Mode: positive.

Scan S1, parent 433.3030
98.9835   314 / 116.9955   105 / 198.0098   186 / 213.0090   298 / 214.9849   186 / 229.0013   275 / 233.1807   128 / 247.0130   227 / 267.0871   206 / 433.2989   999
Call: Unassigned. Elutes at 527 s.

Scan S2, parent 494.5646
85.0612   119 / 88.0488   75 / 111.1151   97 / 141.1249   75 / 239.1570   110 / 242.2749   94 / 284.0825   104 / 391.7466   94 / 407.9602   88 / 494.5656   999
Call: Best ion formula, uncertain: C34H72N+. A better scan would help confirm this. Elutes at 509 s.

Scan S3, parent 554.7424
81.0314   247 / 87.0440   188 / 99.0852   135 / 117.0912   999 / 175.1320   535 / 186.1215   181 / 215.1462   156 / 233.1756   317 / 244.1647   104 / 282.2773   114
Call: Low-mass fragments fit 117.0912 C6H13O2+, 87.0440 C4H7O2+. Elutes at 524 s.

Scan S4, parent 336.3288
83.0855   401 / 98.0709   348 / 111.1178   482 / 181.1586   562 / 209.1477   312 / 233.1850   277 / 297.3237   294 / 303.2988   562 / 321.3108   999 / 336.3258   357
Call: Low-mass fragments fit 83.0855 C6H11+. Elutes at 508 s.

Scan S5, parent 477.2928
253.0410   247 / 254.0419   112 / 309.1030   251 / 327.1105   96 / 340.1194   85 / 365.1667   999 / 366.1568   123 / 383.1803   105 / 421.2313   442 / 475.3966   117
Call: Neutral losses: C4H8 to 421.2313. Elutes at 531 s.

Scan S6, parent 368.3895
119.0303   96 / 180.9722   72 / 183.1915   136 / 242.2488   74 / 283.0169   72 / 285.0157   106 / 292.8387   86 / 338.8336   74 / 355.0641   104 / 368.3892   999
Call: Best ion formula, uncertain: C24H50NO+. A better scan would help confirm this. Elutes at 530 s.

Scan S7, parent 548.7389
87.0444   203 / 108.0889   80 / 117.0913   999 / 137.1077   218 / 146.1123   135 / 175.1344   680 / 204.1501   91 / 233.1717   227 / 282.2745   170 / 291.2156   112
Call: Low-mass fragments fit 137.1077 C8H13N2+, 117.0913 C6H13O2+, 87.0444 C4H7O2+. Elutes at 522 s.

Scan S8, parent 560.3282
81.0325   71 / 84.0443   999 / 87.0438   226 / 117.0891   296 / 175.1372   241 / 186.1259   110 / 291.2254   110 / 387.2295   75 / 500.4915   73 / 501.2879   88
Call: Low-mass fragments fit 87.0438 C4H7O2+, 84.0443 C4H6NO+. Possible markers: 84.0443 (glutamate or glutamine fragment). Elutes at 530 s.

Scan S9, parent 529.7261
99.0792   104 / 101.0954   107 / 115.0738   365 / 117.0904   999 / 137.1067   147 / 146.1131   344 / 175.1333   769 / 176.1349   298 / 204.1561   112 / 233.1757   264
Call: Low-mass fragments fit 137.1067 C8H13N2+. Elutes at 515 s.

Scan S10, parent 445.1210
149.0434   181 C5H9O5+ / 167.0563   514 C8H9NO3+• / 223.0623   214 / 359.0279   999 / 360.0305   282 / 361.0265   312 C14H14KN2O5S+ (loss of C6H12) / 429.0880   434 C19H22KN2O5S+ (loss of CH4) / 430.0926   297 C19H23KN2O5S+• / 443.3338   211 / 445.1250   170
Call: Best ion formula, uncertain: C20H26KN2O5S+. A better scan would help confirm this. Estimated probability 0.68. Elutes at 514 s.

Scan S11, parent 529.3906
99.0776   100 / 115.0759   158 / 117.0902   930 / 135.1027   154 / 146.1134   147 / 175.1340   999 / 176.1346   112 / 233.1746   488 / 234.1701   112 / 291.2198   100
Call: Best ion formula, uncertain: C33H53O5+. A better scan would help confirm this. Elutes at 512 s.

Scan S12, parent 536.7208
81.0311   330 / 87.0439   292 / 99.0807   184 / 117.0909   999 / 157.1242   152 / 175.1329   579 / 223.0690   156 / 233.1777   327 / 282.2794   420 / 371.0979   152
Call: Low-mass fragments fit 99.0807 C6H11O+, 87.0439 C4H7O2+. Elutes at 513 s.

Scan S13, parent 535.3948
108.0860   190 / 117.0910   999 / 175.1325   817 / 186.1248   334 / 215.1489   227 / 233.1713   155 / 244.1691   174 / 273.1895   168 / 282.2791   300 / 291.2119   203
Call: Low-mass fragments fit 117.0910 C6H13O2+. Elutes at 517 s.

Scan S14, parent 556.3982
81.0317   208 / 117.0906   999 C6H13O2+ / 166.1238   144 / 175.1331   476 C9H19O3+ / 186.1218   490 / 215.1443   360 / 233.1783   476 C15H23NO+• / 244.1784   175 / 291.2166   175 C15H31O5+ / 554.4333   144
Call: Best ion formula, uncertain: C34H54NO5+. A better scan would help confirm this. Estimated probability 0.71. Elutes at 523 s.

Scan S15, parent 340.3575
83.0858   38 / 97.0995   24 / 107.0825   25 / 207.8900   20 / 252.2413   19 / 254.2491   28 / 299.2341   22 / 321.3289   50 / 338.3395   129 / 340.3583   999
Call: Best ion formula, uncertain: C22H46NO+. Elutes at 532 s.

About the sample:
Acquired on: maXis
Study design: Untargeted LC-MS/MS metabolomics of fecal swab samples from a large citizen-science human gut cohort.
Run type: blank
Dataset: AmericanGut3K dataset
MassIVE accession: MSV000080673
